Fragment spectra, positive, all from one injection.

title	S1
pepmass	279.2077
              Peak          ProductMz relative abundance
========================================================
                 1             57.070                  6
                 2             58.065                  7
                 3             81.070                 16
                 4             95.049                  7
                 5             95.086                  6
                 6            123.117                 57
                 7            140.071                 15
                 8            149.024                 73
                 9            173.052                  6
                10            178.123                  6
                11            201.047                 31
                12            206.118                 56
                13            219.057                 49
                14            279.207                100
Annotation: Tentative composition C16H27N2O2+. The call may need more than this one scan. It comes off at 4.3 min.

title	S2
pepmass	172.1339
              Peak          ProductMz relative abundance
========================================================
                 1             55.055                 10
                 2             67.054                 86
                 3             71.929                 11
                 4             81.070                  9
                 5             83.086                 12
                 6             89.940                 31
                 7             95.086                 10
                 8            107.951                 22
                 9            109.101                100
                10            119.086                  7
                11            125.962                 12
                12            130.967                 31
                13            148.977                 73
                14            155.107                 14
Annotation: C9H18NO2+; most likely C9H14O2 as [M+NH4]+. No structure assigned. Confidence 0.90. It comes off at 4.3 min.
Peaks: 55.055 = C4H7+ (loss of C5H11NO2); 67.054 = C5H7+ (loss of C4H11NO2); 81.070 = C6H9+ (loss of C3H9NO2); 83.086 = C6H11+ (loss of C3H7NO2); 95.086 = C7H11+ (loss of C2H7NO2); 109.101 = C8H13+ (loss of CH5NO2); 119.086 = C9H11+ (loss of 2 H2O + NH3); 155.107 = C9H15O2+ (loss of NH3)

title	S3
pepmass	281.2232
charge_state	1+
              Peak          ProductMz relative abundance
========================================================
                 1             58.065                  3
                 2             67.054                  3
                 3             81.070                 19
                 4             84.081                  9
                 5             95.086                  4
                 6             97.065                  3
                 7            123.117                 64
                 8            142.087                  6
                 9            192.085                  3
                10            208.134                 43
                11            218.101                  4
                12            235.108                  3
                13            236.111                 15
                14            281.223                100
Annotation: C16H29N2O2+; most likely C16H28N2O2 as [M+H]+. No structure assigned. Confidence 0.78. It comes off at 4.3 min.
Ranked candidates for C16H28N2O2 [M+H]+: CC(C)C1CC(=O)N(C2CC(C)(C)NC(C)(C)C2)C1=O 0.10; CC1(C)CC(=O)N(C2CC(C)(C)NC(C)(C)C2)C(=O)C1 (in silico) 0.05; CCCC1CC(=O)N(C2CC(C)(C)NC(C)(C)C2)C1=O 0.05; something else 0.80
Peaks: 58.065 = C3H8N+; 67.054 = C5H7+; 81.070 = C6H9+; 84.081 = C5H10N+ (loss of C11H19NO2); 95.086 = C7H11+ (loss of C9H18N2O2); 97.065 = C6H9O+ (loss of C10H20N2O); 123.117 = C9H15+ (loss of C7H14N2O2); 142.087 = C7H12NO2+ (loss of C9H17N); 208.134 = C12H18NO2+ (loss of C4H11N); 281.223 = C16H29N2O2+ precursor

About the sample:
Sample origin: Mus musculus
Acquired on: Q Exactive
Project: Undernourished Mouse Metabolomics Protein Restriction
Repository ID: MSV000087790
